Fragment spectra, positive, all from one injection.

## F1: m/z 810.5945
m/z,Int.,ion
140.0650,0.142,
146.9814,0.131,
164.0083,0.102,
164.0286,0.107,
169.0333,0.139,
178.1602,0.131,
184.0729,1.000,
184.1019,0.144,
184.9822,0.139,
207.9980,0.109,C5H7NO6P+
247.9679,0.098,
329.3576,0.094,
396.8411,0.107,
442.9629,0.096,
494.4091,0.109,
496.4090,0.100,
524.3575,0.094,
549.8457,0.126,
552.5105,0.155,C38H66NO+
604.0087,0.105,
605.5438,0.094,
625.5240,0.120,
652.9871,0.109,
669.1169,0.181,
673.6237,0.109,
674.5837,0.118,C39H81NO5P+ loss of C7H4O3
727.5068,0.098,
733.4220,0.098,
-> Tentatively the lipid PC 38:4 (C46H84NO8P, [M+H]+). It comes off at 6.7 min.

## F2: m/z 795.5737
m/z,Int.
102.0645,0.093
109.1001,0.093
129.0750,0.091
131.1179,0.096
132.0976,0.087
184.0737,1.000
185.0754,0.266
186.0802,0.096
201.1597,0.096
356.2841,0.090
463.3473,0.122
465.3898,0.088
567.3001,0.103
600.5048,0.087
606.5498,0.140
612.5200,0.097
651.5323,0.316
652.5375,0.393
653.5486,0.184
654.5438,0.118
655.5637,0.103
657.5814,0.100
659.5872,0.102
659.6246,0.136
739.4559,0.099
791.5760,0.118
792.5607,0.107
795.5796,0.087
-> Tentative composition C45H81NO8P+. What was isolated is the M+1 isotope of that ion. It comes off at 9.3 min.

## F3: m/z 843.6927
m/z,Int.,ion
105.0296,0.066,C2H5N2O3+
106.0528,0.090,
146.9756,0.061,
184.0727,1.000,
185.0778,0.111,
186.0770,0.066,
204.9008,0.084,
207.9931,0.090,
239.1577,0.078,
337.1852,0.068,C14H30N2O5P+
408.3559,0.066,C22H51NO3P+
560.6002,0.061,
577.5067,0.085,
632.5417,0.061,
656.5581,0.076,
657.5801,0.068,
659.5991,0.097,C43H79O4+ loss of C5H17N2O3P
660.6119,0.113,
661.6049,0.108,
722.4811,0.062,
757.3224,0.063,
781.6300,0.083,
782.5639,0.073,
783.5649,0.066,
784.5731,0.130,
785.6011,0.067,
786.4929,0.062,
788.0936,0.096,
-> Tentatively the lipid PC O-40:3 (C48H92NO7P, [M+NH4]+). It comes off at 8.5 min.

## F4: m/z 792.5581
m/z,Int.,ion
140.0720,0.059,
163.1082,0.045,
184.0721,1.000,
185.0728,0.129,
186.0790,0.085,
199.0584,0.051,C9H11O5+
366.1470,0.045,
447.0048,0.045,
529.0970,0.043,
566.0251,0.041,
605.5487,0.305,C39H73O4+ loss of C6H6NO4P
605.6472,0.048,
606.5518,0.127,
607.5452,0.064,
608.5602,0.043,C38H74NO4+ loss of C7H5O4P
652.5286,0.048,
653.5486,0.043,C43H73O4+ loss of C2H6NO4P
679.5952,0.053,
725.5587,0.052,
780.5381,0.040,
782.5566,0.040,
788.2936,0.041,
788.6121,0.198,
788.6721,0.060,
789.6190,0.214,
790.4253,0.044,
790.5377,0.129,
790.6170,0.134,
-> Likely formula C45H78NO8P ([M+H]+, ion C45H79NO8P+). A better scan would help confirm this. It comes off at 8.5 min.

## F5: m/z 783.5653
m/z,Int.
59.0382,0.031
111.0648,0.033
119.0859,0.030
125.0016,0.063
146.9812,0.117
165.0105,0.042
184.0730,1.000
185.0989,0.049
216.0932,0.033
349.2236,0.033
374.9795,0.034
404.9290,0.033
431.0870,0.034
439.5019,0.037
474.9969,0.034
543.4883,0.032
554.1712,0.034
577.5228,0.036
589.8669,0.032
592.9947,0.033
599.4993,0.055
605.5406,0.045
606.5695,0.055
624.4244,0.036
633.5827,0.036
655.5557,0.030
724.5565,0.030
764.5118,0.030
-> Tentative composition C43H80N2O8P+. It comes off at 7.2 min.

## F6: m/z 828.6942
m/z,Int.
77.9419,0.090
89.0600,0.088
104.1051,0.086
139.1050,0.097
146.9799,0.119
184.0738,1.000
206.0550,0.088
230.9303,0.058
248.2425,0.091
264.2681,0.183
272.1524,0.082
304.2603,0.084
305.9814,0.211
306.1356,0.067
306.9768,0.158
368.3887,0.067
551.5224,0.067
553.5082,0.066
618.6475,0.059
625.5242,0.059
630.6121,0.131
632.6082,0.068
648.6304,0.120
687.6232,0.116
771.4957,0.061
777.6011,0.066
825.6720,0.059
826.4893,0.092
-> Neutral losses: C6H12O6 to 648.6304. Low-mass fragments fit 89.0600 C4H9O2+. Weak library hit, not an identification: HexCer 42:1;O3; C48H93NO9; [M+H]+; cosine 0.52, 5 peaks. It comes off at 10.2 min.

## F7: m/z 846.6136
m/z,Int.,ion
146.9803,0.072,
183.8942,0.107,
184.0715,1.000,
184.1828,0.093,
185.0781,0.166,
204.0866,0.172,C8H14NO5+
245.2240,0.103,C18H29+
255.9125,0.072,
309.2971,0.073,
339.2798,0.086,
350.3570,0.105,
355.3269,0.084,
366.1374,0.076,
384.1534,0.097,
410.3586,0.073,C25H48NO3+
643.5428,0.089,C38H76O5P+
660.6161,0.083,
661.6028,0.094,
662.6208,0.207,C39H85NO4P+ loss of C7H4O6
727.5549,0.082,
741.5084,0.105,
782.5560,0.073,
783.5704,0.096,
786.5036,0.091,
786.6207,0.077,
787.5855,0.080,C44H84O9P+ loss of C2H5NO
789.5113,0.083,
790.5411,0.084,
-> Tentatively the lipid PS 40:1 (C46H88NO10P, [M+H]+). A better scan would help confirm this. It comes off at 8.5 min.

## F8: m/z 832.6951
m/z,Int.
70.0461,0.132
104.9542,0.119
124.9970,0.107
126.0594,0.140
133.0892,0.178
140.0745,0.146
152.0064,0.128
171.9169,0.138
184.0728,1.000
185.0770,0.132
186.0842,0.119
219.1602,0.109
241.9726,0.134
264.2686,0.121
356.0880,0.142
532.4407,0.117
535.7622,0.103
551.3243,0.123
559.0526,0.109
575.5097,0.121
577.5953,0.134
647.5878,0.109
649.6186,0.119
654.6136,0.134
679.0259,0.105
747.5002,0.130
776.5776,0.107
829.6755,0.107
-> Tentative composition C47H96N2O7P+. What was isolated is the M+1 isotope of that ion. It comes off at 6.7 min.

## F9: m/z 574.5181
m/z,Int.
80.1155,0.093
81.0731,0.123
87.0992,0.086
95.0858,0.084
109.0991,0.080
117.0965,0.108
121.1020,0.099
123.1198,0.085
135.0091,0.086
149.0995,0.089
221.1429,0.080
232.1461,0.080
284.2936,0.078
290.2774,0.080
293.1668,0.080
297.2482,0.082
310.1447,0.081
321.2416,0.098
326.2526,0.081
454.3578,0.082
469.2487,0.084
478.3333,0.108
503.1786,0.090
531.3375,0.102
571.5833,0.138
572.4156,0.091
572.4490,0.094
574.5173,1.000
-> Tentative composition C35H69NNaO3+. This ion alone may not settle the call. It comes off at 9.3 min.

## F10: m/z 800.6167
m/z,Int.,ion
64.9083,0.071,
134.0406,0.062,
140.0723,0.082,
146.8818,0.051,
146.9836,0.123,C4H4O4P+
184.0720,1.000,
185.0787,0.157,C9H13O4+
264.2742,0.058,
278.2856,0.053,C19H36N+
302.0134,0.066,
321.2091,0.052,
321.3089,0.056,
348.9415,0.066,
425.8122,0.054,
590.6011,0.058,
602.3206,0.065,
602.5840,0.080,C40H76NO2+ loss of C5H11O6P
603.5787,0.089,C37H80O3P+ loss of C8H7NO5
607.5715,0.056,
656.9207,0.057,
659.5882,0.182,
660.5966,0.097,
689.6248,0.058,
767.4500,0.053,
783.5563,0.053,
797.5258,0.070,
797.6077,0.089,
798.5590,0.061,
-> Tentative composition C45H87NO8P+. It comes off at 8.0 min.

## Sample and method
Acquired on: maXis
Run type: blank
Dataset: 3D WinCF Tubes
Tags: cystic fibrosis
